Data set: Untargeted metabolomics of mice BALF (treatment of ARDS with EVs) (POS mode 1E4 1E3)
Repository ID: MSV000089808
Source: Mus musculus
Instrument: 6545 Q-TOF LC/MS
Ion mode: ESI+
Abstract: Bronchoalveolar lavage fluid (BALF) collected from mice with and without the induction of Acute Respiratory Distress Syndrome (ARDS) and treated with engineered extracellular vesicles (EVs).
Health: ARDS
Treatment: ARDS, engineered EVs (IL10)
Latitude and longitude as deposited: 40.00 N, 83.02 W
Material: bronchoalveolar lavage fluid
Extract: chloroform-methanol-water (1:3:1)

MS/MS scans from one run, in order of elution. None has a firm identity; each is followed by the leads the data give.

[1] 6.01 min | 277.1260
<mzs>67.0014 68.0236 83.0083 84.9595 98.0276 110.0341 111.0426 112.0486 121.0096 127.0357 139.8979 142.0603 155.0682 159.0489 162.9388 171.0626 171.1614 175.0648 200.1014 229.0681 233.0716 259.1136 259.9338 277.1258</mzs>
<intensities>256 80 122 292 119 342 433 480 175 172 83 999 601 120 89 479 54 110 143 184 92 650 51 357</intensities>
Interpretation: Not annotated.

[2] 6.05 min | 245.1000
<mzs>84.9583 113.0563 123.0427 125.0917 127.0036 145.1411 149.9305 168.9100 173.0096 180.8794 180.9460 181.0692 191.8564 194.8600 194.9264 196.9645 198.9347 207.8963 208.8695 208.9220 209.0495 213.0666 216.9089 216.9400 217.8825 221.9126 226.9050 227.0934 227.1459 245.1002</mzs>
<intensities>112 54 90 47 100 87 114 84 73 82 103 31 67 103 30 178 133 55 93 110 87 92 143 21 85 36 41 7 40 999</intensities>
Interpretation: Mass differences fit C5H8O4 to 113.0563.

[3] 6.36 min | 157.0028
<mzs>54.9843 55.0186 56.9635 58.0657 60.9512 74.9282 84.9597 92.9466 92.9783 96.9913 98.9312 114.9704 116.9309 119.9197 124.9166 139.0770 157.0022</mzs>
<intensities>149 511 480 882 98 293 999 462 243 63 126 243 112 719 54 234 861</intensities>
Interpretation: No confident match or formula.

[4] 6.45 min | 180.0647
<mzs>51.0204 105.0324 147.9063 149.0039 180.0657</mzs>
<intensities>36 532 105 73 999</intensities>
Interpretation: Mass differences fit C2H5NO2 to 105.0324. The ion is C9H10NO3+. A better scan would help confirm this.

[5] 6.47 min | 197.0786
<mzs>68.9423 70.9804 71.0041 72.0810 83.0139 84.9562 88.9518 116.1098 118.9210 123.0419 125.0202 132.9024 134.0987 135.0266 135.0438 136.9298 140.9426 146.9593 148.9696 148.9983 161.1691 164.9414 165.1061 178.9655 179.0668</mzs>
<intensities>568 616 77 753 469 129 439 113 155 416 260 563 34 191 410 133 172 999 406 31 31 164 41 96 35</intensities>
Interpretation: Unknown.

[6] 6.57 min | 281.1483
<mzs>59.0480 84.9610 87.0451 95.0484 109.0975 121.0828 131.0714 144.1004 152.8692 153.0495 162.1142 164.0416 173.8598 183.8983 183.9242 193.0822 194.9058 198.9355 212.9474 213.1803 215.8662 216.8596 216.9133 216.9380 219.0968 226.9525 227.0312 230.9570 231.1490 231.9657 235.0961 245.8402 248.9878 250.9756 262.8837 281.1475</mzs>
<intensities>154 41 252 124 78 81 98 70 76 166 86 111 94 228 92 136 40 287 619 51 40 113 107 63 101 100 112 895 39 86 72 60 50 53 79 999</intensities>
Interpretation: No confident match or formula.

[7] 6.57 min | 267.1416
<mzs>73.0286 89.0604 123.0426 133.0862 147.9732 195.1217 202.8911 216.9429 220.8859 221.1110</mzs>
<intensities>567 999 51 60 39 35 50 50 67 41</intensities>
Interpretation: Tentative formulas, best first: C15H23O2S+ (score 0.20, explains 42%).

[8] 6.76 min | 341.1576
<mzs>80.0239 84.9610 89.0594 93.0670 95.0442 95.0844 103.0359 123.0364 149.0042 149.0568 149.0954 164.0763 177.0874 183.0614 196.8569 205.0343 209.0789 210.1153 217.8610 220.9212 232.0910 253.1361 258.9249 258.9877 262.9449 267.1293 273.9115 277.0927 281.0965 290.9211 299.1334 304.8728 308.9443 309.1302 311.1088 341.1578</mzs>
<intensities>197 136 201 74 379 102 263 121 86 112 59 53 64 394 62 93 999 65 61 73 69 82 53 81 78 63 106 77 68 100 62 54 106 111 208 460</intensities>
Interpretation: Mass differences fit CH4O to 309.1302. Tentative composition C15H26NaO7+. This spectrum alone may not be enough to confirm it. Confidence 0.64.

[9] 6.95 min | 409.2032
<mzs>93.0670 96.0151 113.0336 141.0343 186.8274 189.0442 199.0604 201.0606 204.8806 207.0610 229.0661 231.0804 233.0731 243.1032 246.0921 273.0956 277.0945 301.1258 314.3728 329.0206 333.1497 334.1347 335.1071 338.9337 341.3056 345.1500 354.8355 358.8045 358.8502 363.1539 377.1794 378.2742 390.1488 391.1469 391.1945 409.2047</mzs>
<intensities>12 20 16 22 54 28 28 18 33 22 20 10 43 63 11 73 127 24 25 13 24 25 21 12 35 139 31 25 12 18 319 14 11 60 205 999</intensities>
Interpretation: Mass differences fit H2O to 391.1945. Tentative composition C25H29O5+.

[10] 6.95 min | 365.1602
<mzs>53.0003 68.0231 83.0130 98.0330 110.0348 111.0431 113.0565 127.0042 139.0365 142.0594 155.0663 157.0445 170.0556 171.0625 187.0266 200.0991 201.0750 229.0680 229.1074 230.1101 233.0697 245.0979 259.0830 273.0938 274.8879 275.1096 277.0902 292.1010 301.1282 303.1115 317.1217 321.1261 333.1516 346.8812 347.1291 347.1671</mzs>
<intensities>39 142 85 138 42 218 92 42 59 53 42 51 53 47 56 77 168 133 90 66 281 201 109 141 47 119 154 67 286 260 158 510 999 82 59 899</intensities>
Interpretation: Unassigned.

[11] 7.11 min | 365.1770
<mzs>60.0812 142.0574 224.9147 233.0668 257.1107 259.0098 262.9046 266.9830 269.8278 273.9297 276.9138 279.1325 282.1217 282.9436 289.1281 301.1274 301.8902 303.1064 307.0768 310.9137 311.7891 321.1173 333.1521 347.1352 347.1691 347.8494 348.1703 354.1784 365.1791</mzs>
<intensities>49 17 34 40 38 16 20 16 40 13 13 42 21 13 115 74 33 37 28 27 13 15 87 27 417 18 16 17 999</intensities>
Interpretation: Mass differences fit CH4O to 333.1521.

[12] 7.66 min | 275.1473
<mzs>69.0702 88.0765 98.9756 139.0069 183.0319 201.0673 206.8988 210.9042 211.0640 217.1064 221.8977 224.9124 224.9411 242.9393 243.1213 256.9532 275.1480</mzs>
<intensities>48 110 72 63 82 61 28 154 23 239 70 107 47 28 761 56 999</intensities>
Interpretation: Mass differences fit CH4O to 243.1213.

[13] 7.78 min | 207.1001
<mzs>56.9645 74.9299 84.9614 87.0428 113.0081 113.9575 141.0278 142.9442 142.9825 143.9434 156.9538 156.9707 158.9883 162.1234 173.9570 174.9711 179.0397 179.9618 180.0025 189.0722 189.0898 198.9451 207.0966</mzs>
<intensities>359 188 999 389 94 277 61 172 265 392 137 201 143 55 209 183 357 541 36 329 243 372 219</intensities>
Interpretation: Mass differences fit H2O to 189.0898.

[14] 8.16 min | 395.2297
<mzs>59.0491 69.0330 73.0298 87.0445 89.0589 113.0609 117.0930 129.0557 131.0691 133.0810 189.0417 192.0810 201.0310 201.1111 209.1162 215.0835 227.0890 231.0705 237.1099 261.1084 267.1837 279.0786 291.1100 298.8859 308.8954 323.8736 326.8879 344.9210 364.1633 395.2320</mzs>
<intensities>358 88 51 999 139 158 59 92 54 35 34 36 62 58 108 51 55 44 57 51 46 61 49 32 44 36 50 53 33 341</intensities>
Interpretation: C18H35O9+; most likely C18H34O9 as [M+H]+. No structure assigned. Confidence 0.77.
Candidates for C18H34O9 [M+H]+, with the chance of each: C=COCCOCCOCCOCCOCCOCCOCCOC(C)=O (0.17); C=COCCOCCOCCOCCOCCOCCOCCC(=O)OC (0.05); C#COCCOCCOCCOCCOCCOCCOCCOCCO (0.04); CC(=O)OCCOCCOCCOCCOCCOCC1COC(C)(C)O1 (in silico) (0.03); not listed (0.71)

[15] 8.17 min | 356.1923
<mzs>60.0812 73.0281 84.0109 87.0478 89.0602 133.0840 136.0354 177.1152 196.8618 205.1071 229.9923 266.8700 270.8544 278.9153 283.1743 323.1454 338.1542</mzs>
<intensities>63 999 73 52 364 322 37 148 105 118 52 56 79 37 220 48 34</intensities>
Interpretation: Tentative composition C14H30NO9+. This spectrum alone may not be enough to confirm it. Confidence 0.64.

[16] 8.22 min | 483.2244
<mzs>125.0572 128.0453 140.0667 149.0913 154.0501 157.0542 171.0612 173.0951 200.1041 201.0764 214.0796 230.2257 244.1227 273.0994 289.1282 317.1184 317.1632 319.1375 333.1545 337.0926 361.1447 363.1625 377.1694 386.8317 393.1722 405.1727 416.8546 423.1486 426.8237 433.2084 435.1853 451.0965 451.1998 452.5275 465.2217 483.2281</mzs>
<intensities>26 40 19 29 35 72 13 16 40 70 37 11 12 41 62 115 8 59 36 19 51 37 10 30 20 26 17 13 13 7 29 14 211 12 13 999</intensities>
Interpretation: Mass differences fit CH4O to 451.1998.
